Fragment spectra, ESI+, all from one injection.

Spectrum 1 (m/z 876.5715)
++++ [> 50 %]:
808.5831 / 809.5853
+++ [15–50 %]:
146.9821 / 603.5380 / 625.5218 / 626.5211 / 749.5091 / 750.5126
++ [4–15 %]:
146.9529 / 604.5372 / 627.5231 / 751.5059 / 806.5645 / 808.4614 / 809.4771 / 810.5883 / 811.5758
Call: Best ion formula, uncertain: C47H84NNaO10P+. This ion alone may not settle the call. (p = 0.53). Retention 11.0 min.
Peak assignments: 626.5211: C35H74NNaO4P+; 603.5380: C42H69NO+•; 146.9821: C2H5NaO4P+; 146.9529: CNaO7+

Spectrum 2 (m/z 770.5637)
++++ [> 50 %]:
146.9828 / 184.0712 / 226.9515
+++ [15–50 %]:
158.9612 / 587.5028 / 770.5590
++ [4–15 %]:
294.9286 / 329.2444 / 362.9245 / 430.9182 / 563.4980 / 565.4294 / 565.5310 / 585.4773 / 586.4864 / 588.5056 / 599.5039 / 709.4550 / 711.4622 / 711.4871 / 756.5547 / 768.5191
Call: Best ion formula, uncertain: C43H81NO8P+. This scan alone may not settle the call. Retention 11.9 min.

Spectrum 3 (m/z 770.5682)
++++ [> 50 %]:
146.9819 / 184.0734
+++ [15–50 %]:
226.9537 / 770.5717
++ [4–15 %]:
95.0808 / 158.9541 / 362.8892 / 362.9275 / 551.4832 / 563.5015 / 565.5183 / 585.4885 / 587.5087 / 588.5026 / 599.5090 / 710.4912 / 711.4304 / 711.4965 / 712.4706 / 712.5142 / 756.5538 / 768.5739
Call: Best ion formula, uncertain: C43H81NO8P+. Retention 12.1 min.

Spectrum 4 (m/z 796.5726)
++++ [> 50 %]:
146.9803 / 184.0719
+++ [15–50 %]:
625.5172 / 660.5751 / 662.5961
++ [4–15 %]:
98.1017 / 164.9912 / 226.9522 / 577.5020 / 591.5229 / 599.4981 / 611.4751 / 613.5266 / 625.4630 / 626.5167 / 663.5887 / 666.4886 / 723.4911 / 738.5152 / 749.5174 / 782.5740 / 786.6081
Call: Best ion formula, uncertain: C45H81NO8P+. The selected precursor is its M+2 isotope peak. Retention 11.0 min.

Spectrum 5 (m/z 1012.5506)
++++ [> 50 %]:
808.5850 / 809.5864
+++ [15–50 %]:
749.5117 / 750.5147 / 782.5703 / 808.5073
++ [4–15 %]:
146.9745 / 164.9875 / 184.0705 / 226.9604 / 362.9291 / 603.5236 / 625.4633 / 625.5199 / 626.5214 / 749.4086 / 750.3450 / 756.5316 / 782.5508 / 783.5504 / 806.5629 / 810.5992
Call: Likely formula C53H84NO14P ([M+Na]+, ion C53H84NNaO14P+). This scan alone may not settle the call. (p = 0.80). Retention 10.3 min.
Peak assignments: 810.5992: C51H81NNaO5+; 808.5850: C51H79NNaO5+; 626.5214: C35H74NNaO4P+
Structure candidates for C53H84NO14P [M+Na]+, most likely first: Ridaforolimus, COC1CC2CCC(C)C(O)(O2)C(=O)C(=O)N2CCCCC2C(=O)OC(C(C)CC2CCC(OP(C)(C)=O)C(OC)C2)CC(=O)C(C)C=C(C)C(O)C(OC)C(=O)C(C)CC(C)C=CC=CC=C1C 0.34; COC1CC2CCC(C)C(O)(O2)C(=O)C(=O)N2CCCCC2C(=O)OC(C(C)CC2CCC(OP(C)(C)=O)C(OC)C2)CC(=O)C(C)=CC(C)C(O)C(OC)C(=O)C(C)CC(C)C=CC=CC=C1C 0.05; COC1CC2CCC(C)C(O)(O2)C(=O)C(=O)N2CCCCC2C(=O)OC(CCCC2CCC(OP(C)(C)=O)C(OC)C2)CC(=O)C(C)C=C(C)C(O)C(OC)C(=O)C(C)CC(C)C=CC=CC=C1C 0.04; COC1CC2CCC(C)C(O)(O2)C(=O)C(=O)N2CCCCC2C(=O)OC(C(C)CCOC2CCC(OP(C)(C)=O)CC2)CC(=O)C(C)C=C(C)C(O)C(OC)C(=O)C(C)CC(C)C=CC=CC=C1C 0.04; none of these 0.53

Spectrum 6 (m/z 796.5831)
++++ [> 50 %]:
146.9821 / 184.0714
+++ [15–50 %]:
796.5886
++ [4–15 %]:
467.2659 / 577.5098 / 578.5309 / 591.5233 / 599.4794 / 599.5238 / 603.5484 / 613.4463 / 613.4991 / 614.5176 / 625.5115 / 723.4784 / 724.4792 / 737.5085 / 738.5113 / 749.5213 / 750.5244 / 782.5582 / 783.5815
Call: Best ion formula, uncertain: C45H83NO8P+. Some main peaks are unassigned, so the spectrum may be mixed. Retention 11.7 min.

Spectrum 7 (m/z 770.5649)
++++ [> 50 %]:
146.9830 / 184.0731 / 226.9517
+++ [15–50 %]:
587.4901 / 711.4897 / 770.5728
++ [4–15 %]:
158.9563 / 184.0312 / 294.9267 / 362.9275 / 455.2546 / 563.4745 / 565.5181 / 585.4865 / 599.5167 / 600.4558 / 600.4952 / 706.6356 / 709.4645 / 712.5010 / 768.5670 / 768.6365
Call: Likely formula C43H80NO8P ([M+H]+, ion C43H81NO8P+). Likely class: Glycerophospholipids. (p = 0.77). Retention 11.3 min.
Peak assignments: 770.5728: precursor; 600.4952: C38H66NO4+; 600.4558: C30H67NO8P+; 587.4901: C37H65NO4+•; 585.4865: C38H65O4+; 565.5181: C36H69O4+; 455.2546: C24H40O6P+; 184.0731: C5H15NO4P+; 146.9830: C4H4O4P+

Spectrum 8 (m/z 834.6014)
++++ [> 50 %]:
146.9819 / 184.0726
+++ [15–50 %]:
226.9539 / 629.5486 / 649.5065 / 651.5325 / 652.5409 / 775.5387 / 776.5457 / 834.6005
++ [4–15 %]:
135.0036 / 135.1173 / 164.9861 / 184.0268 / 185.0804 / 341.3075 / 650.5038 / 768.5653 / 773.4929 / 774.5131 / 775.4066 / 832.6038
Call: Best ion formula, uncertain: C48H85NO8P+. This scan alone may not settle the call. Retention 11.3 min.

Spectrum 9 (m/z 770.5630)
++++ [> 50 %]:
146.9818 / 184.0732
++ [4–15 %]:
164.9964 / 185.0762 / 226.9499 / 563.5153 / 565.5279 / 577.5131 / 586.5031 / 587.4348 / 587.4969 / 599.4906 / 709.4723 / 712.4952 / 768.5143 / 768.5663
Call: Best ion formula, uncertain: C43H81NO8P+. Retention 10.0 min.
Peak assignments: 184.0732: C5H15NO4P+

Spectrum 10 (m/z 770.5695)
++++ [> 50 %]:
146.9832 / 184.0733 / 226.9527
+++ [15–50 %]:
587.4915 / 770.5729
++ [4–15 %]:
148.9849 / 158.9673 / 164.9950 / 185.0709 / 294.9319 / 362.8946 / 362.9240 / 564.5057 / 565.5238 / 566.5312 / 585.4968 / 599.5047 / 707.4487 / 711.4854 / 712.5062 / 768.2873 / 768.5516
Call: Best ion formula, uncertain: C43H81NO8P+. Retention 12.0 min.
Peak assignments: 770.5729: precursor; 585.4968: C35H70O4P+; 184.0733: C5H15NO4P+; 164.9950: C4H6O5P+; 146.9832: C4H4O4P+

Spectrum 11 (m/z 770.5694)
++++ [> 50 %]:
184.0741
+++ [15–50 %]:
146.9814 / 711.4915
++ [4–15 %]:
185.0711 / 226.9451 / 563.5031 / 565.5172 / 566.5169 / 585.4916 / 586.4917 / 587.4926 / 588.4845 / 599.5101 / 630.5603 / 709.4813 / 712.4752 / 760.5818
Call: Best ion formula, uncertain: C43H81NO8P+. This scan alone may not settle the call. Retention 10.0 min.

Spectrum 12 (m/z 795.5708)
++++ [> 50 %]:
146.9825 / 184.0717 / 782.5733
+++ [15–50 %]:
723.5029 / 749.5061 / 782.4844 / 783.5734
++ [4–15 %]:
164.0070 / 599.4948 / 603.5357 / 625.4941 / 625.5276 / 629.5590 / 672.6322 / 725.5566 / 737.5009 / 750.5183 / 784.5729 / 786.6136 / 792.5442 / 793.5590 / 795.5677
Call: Best ion formula, uncertain: C45H81NO8P+. The selected precursor is its M+1 isotope peak. Retention 9.8 min.

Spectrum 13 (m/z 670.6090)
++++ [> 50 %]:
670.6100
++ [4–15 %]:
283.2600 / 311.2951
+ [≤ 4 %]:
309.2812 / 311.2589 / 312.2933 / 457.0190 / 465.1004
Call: Best ion formula, uncertain: C44H80NO3+. This scan alone may not settle the call. Retention 11.5 min.

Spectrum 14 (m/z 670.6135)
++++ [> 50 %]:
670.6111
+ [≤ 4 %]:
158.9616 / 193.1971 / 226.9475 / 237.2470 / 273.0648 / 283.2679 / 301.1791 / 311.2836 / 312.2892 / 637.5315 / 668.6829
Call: Best ion formula, uncertain: C44H80NO3+. This scan alone may not settle the call. Retention 11.5 min.

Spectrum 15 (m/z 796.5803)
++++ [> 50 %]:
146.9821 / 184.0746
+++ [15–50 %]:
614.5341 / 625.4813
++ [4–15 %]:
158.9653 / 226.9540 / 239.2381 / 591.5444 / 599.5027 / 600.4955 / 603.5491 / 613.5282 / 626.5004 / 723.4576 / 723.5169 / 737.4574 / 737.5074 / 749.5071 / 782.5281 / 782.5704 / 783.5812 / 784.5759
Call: Best ion formula, uncertain: C45H83NO8P+. Retention 11.7 min.

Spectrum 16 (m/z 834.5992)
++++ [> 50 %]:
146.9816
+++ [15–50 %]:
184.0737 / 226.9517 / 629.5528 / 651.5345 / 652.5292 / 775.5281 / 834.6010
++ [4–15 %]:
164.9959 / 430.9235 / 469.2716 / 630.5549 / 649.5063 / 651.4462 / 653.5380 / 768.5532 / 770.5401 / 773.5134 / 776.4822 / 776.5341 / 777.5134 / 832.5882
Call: Best ion formula, uncertain: C48H85NO8P+. Likely class: Glycerophospholipids. This scan alone may not settle the call. (p = 0.76). Retention 11.8 min.
Peak assignments: 834.6010: precursor; 776.5341: C45H77O8P+•; 775.5281: C45H76O8P+; 768.5532: C43H79NO8P+; 652.5292: C42H70NO4+; 651.5345: C43H71O4+; 630.5549: C37H77NO4P+; 629.5528: C44H71NO+•; 469.2716: C25H42O6P+; 184.0737: C5H15NO4P+

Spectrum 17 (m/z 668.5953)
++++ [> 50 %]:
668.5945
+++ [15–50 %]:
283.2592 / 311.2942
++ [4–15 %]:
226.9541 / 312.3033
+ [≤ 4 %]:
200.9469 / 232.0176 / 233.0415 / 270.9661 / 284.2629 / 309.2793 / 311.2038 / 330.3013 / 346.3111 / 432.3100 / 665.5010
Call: Best ion formula, uncertain: C44H78NO3+. This scan alone may not settle the call. (p = 0.71). Retention 10.7 min.
Peak assignments: 668.5945: precursor; 311.2942: C20H39O2+; 309.2793: C20H37O2+

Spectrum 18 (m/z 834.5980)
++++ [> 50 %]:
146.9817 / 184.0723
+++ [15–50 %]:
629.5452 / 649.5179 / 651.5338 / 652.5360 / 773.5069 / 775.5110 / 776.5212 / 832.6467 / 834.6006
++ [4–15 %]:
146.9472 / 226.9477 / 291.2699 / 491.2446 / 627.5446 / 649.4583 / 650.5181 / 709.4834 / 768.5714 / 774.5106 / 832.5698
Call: Best ion formula, uncertain: C48H85NO8P+. Retention 10.2 min.

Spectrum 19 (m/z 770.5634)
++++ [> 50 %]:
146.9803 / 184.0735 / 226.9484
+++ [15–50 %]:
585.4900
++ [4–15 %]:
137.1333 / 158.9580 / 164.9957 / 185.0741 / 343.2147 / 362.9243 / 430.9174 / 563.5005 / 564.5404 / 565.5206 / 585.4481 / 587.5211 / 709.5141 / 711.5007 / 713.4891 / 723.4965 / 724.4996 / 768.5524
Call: Best ion formula, uncertain: C43H81NO8P+. Retention 10.8 min.

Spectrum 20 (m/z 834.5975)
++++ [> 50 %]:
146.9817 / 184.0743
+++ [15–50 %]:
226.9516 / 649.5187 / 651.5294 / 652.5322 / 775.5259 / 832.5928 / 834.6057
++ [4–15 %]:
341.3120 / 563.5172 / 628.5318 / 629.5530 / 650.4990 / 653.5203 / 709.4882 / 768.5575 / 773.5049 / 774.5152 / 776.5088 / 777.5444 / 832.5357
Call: Best ion formula, uncertain: C48H85NO8P+. Likely class: Glycerophospholipids. (p = 0.85). Retention 10.7 min.
Peak assignments: 834.6057: precursor; 775.5259: C45H76O8P+; 649.5187: C43H69O4+; 629.5530: C44H71NO+•; 184.0743: C12H10NO+

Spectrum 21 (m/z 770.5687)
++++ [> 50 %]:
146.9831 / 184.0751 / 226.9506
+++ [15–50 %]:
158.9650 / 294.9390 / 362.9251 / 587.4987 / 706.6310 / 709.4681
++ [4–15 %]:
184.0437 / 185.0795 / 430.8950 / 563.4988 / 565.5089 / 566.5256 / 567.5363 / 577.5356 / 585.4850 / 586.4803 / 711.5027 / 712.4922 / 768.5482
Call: Best ion formula, uncertain: C43H81NO8P+. (p = 0.56). Retention 11.4 min.
Peak assignments: 712.4922: C39H71NO8P+; 587.4987: C38H67O4+; 586.4803: C37H64NO4+; 585.4850: C38H65O4+; 563.4988: C36H67O4+; 184.0751: C12H10NO+; 146.9831: C4H4O4P+

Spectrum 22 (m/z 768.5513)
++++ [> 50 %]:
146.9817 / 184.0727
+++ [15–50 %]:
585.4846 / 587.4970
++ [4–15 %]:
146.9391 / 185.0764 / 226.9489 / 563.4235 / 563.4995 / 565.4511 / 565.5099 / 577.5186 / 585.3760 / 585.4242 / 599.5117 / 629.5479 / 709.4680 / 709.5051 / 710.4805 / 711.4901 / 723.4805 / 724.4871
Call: Best ion formula, uncertain: C43H79NO8P+. Retention 9.7 min.
Peak assignments: 724.4871: C40H71NO8P+; 709.5051: C40H72NO7P+•; 629.5479: C41H73O4+; 599.5117: C36H72O4P+; 585.4846: C38H65O4+; 585.4242: C33H62O6P+; 577.5186: C37H69O4+; 563.4995: C36H67O4+; 184.0727: C5H15NO4P+

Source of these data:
Source given for the study: animalia
Acquired on: maXis
Preparation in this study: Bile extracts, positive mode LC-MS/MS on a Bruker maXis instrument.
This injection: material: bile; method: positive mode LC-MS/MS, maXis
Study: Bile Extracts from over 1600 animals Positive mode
